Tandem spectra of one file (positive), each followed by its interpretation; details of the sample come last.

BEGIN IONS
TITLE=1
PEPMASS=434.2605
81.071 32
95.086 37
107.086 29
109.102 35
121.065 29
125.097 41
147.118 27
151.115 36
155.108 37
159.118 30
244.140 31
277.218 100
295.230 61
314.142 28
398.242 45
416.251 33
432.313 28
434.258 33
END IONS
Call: C21H40NO6S+; most likely C21H39NO6S as [M+H]+. No structure assigned. A better scan would help confirm this. (p = 0.72). RT 4.6 min.
Assigned peaks: 434.258 = C21H40NO6S+ precursor | 416.251 = C21H38NO5S+ (H2O lost) | 295.230 = C18H31O3+ | 244.140 = C12H22NO2S+ | 159.118 = C12H15+ | 155.108 = C9H15O2+ | 147.118 = C11H15+ | 125.097 = C8H13O+ | 121.065 = C8H9O+ | 109.102 = C8H13+ | 107.086 = C8H11+ | 95.086 = C7H11+ | 81.071 = C6H9+

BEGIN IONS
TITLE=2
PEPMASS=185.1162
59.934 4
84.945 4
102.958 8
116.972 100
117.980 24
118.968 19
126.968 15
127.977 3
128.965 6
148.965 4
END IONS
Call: Likely inorganic or metal-containing ion. (p = 0.80). RT 10.6 min.

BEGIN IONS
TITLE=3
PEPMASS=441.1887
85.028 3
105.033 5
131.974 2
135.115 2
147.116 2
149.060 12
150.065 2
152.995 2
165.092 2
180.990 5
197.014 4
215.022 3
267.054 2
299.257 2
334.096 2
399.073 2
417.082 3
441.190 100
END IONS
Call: Unknown. RT 6.1 min.

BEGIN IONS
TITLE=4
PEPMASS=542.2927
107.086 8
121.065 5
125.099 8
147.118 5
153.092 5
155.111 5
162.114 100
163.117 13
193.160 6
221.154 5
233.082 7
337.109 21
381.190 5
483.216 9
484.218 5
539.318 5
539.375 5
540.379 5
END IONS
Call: Fragments with one fitting formula: 147.118 C11H15+, 107.086 C8H11+. RT 5.2 min.

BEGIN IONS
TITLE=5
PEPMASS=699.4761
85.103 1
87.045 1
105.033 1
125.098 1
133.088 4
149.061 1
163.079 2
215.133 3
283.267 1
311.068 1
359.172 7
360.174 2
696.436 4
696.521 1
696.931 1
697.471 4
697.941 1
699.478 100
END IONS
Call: Fragments with one fitting formula: 125.098 C8H13O+, 87.045 C4H7O2+, 85.103 C6H13+. RT 8.0 min.

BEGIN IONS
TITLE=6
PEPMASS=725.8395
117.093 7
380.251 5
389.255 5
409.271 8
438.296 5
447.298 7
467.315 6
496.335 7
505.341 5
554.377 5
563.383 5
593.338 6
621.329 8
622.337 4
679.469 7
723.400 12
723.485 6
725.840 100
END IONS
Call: Fragments with one fitting formula: 117.093 C6H13O2+. RT 9.4 min.

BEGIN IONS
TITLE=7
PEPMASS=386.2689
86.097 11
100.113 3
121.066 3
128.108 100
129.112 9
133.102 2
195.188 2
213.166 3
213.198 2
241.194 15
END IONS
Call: C19H36N3O5+; most likely C19H35N3O5 as [M+H]+. No structure assigned. (p = 0.74). RT 4.4 min.
Assigned peaks: 128.108 = C7H14NO+ | 86.097 = C5H12N+

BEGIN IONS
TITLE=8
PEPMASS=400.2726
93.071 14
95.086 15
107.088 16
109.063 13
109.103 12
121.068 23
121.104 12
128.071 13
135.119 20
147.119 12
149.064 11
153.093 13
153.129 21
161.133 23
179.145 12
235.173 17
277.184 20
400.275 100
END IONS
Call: Best ion formula, uncertain: C21H38NO6+. RT 4.4 min.

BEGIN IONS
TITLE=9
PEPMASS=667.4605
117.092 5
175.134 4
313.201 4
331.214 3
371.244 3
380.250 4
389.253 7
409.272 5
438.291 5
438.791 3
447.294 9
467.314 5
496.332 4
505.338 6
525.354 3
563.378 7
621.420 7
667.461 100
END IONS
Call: Neutral losses: C2H6O to 621.420. RT 11.2 min.

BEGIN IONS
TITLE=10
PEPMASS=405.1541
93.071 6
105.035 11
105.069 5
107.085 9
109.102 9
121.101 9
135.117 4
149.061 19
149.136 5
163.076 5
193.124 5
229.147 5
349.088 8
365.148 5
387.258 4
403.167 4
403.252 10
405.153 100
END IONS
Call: Fragments with one fitting formula: 109.102 C8H13+, 93.071 C7H9+. RT 5.5 min.

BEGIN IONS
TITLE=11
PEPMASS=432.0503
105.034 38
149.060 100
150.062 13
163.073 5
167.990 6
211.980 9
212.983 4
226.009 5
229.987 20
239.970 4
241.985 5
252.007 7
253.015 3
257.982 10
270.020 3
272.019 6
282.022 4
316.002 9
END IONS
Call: Candidate ion formulas, none certain: C18H14N3O8S+, score 0.12. RT 12.5 min.

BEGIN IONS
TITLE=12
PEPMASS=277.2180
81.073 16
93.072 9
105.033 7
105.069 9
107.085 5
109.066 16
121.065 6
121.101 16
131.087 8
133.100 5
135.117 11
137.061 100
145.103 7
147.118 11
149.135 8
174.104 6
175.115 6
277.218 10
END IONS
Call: Best ion formula, uncertain: C18H29O2+. (p = 0.80). RT 5.3 min.
Assigned peaks: 277.218 = C18H29O2+ precursor | 147.118 = C11H15+ | 145.103 = C11H13+ | 137.061 = C8H9O2+ | 135.117 = C10H15+ | 133.100 = C10H13+ | 131.087 = C10H11+ | 121.101 = C9H13+ | 121.065 = C8H9O+ | 109.066 = C7H9O+ | 107.085 = C8H11+ | 105.069 = C8H9+ | 105.033 = C7H5O+

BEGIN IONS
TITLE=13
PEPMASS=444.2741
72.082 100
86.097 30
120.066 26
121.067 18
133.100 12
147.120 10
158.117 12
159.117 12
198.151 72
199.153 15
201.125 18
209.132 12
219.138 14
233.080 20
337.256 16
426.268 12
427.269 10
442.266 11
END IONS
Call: Ion formula C26H38NO5+; adduct and structure open. Class: Steroids and steroid derivatives. A better scan would help confirm this. (p = 0.94). RT 4.8 min.
Assigned peaks: 426.268 = C26H36NO4+ (H2O lost) | 337.256 = C24H33O+ | 233.080 = C13H13O4+ | 219.138 = C14H19O2+ | 209.132 = C16H17+ | 159.117 = C12H15+ | 158.117 = C8H16NO2+ | 133.100 = C10H13+ | 120.066 = C4H10NO3+ | 86.097 = C5H12N+ | 72.082 = C4H10N+

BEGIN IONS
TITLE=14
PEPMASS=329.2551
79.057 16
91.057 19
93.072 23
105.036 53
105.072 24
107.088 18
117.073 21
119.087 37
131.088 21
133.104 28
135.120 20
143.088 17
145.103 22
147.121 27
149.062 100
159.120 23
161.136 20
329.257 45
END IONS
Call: No confident match or formula. RT 8.0 min.

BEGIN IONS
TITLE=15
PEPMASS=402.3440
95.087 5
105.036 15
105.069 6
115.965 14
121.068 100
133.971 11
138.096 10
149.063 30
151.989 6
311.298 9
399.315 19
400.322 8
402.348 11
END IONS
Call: Fragments with one fitting formula: 95.087 C7H11+. Candidate ion formulas, none certain: C23H48NO2S+, score 0.25. RT 8.3 min.

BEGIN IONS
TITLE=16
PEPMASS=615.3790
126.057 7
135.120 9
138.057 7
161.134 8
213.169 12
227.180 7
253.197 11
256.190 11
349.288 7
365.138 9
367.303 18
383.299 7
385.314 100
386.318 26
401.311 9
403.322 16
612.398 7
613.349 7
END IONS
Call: C32H55O11+; most likely C32H54O11 as [M+H]+. No structure assigned. Class: Steroids and steroid derivatives. A better scan would help confirm this. (p = 0.87). RT 4.8 min.
Assigned peaks: 403.322 = C26H43O3+ | 385.314 = C26H41O2+ | 253.197 = C19H25+ | 227.180 = C17H23+ | 161.134 = C12H17+

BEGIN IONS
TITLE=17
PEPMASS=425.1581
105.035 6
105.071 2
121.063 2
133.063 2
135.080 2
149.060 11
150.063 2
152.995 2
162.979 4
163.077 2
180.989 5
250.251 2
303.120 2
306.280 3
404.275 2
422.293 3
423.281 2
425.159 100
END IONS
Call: Best ion formula, uncertain: C22H26NaO7+. (p = 0.53). RT 6.1 min.
Assigned peaks: 425.159 = C22H26NaO7+ precursor | 303.120 = C15H20NaO5+ | 163.077 = C10H11O2+ | 149.060 = C9H9O2+ | 105.071 = C8H9+ | 105.035 = C7H5O+

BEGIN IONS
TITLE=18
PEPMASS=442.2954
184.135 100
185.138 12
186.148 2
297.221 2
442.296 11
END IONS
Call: Best ion formula, uncertain: C22H40N3O6+. Class: Carboxylic acids and derivatives. (p = 0.55). RT 4.6 min.
Assigned peaks: 442.296 = C22H40N3O6+ precursor | 184.135 = C10H18NO2+

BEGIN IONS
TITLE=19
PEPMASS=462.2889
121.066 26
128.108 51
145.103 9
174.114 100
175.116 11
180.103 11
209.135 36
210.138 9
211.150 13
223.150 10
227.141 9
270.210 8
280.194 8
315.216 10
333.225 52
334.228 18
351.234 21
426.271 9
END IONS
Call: C26H40NO6+; most likely C26H39NO6 as [M+H]+. No structure assigned. Class: Steroids and steroid derivatives. A better scan would help confirm this. (p = 0.79). RT 4.6 min.
Assigned peaks: 351.234 = C24H31O2+ | 315.216 = C17H31O5+ | 223.150 = C17H19+ | 211.150 = C16H19+ | 180.103 = C10H14NO2+ | 174.114 = C8H16NO3+ | 145.103 = C11H13+ | 128.108 = C7H14NO+ | 121.066 = C8H9O+

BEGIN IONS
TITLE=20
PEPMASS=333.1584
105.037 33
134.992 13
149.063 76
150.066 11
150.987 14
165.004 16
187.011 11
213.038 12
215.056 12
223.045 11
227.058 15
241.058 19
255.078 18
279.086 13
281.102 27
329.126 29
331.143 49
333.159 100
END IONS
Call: Best ion formula, uncertain: C16H21N4O4+. This spectrum alone may not be enough to confirm it. RT 7.7 min.

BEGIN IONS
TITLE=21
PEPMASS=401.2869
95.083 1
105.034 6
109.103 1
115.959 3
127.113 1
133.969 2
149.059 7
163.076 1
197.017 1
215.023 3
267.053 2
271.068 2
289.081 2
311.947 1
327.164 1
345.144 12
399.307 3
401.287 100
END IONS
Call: Fragments with one fitting formula: 127.113 C8H15O+, 109.103 C8H13+. RT 6.4 min.

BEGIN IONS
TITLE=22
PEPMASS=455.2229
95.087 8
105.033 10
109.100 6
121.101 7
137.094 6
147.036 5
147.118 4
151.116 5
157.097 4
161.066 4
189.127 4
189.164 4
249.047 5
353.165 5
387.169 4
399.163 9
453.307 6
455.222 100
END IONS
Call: C21H36NaO9+; most likely C21H36O9 as [M+Na]+. No structure assigned. This ion alone may not settle the call. (p = 0.79). RT 6.9 min.
Assigned peaks: 455.222 = C21H36NaO9+ precursor | 399.163 = C17H28NaO9+ (C4H8 lost) | 189.164 = C14H21+ | 189.127 = C13H17O+ | 147.118 = C11H15+ | 137.094 = C7H14NaO+ | 95.087 = C7H11+

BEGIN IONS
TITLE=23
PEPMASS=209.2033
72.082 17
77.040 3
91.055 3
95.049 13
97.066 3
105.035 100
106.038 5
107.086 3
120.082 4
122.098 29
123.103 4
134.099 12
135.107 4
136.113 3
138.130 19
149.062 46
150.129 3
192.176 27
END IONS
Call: Ion formula C13H25N2+; adduct and structure open. A better scan would help confirm this. Some main peaks are unassigned, so the spectrum may be mixed. RT 4.4 min.

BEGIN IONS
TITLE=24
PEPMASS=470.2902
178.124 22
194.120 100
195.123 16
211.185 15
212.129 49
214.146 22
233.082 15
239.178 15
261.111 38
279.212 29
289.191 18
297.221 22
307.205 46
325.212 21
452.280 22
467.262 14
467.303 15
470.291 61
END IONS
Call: Neutral losses: H2O to 452.280. Candidate ion formulas, none certain: C21H45NO8P+, score 0.60. If right, neutral C21H44NO8P, [M+H]+. Assuming C21H45NO8P+: fragment formulas: 452.280 C21H43NO7P+, 325.212 C15H34O5P+, 307.205 C15H32O4P+, 297.221 C14H34O4P+, 289.191 C15H30O3P+, 279.212 C14H32O3P+, 261.111 C8H22O7P+, 233.082 C13H13O4+, 214.146 C11H20NO3+, 212.129 C11H18NO3+, 194.120 C11H16NO2+, 178.124 C11H16NO+. RT 4.4 min.

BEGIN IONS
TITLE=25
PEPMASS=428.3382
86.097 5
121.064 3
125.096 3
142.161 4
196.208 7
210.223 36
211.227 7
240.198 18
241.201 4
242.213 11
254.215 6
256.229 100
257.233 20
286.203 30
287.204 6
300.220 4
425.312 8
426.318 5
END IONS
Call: Best ion formula, uncertain: C24H46NO5+. A better scan would help confirm this. (p = 0.72). RT 5.4 min.
Assigned peaks: 300.220 = C16H30NO4+ | 286.203 = C15H28NO4+ | 256.229 = C15H30NO2+ | 242.213 = C14H28NO2+ | 240.198 = C14H26NO2+ | 210.223 = C14H28N+ | 196.208 = C13H26N+ | 86.097 = C5H12N+

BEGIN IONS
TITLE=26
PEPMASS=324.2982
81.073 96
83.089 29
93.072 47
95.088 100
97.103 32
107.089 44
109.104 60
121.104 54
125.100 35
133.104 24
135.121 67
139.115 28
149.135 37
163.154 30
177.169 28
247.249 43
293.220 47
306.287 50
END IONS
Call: Neutral losses: H2O to 306.287. Fragments with one fitting formula: 97.103 C7H13+. RT 7.2 min.

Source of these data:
Source: Homo sapiens
Acquired on: maXis
Preparation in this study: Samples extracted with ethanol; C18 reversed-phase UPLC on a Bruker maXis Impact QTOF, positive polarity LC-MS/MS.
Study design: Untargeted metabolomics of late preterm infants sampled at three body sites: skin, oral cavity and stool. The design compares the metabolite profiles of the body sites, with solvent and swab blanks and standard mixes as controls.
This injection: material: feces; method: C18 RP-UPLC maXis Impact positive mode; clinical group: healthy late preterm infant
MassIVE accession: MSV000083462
